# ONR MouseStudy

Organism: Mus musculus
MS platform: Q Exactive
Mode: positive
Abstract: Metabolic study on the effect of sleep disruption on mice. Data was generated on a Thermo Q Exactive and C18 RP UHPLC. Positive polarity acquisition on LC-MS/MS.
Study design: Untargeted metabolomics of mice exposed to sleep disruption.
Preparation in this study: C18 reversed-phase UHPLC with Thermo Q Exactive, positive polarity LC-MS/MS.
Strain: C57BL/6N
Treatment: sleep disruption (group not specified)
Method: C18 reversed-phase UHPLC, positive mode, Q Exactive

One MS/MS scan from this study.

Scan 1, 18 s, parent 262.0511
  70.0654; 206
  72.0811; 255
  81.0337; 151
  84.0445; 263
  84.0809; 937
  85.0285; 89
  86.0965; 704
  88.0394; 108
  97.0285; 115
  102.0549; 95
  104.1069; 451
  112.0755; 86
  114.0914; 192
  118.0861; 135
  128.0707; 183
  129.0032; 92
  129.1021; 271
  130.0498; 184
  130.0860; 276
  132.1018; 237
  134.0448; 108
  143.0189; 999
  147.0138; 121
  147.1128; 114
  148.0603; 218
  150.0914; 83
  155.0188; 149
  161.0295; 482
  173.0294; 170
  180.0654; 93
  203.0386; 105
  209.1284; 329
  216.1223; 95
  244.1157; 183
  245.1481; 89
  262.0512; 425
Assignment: By mass alone: 130.0498 C5H8NO3+, 128.0707 C6H10NO2+, 114.0914 C6H12NO+, 102.0549 C4H8NO2+, 97.0285 C5H5O2+, 88.0394 C3H6NO2+, 85.0285 C4H5O2+, 84.0809 C5H10N+, 84.0445 C4H6NO+, 81.0337 C5H5O+, 72.0811 C4H10N+, 70.0654 C4H8N+. Often a marker: 84.0809 (lysine or pipecolate immonium), 84.0445 (glutamate or glutamine fragment), 70.0654 (proline immonium); isomers are possible.
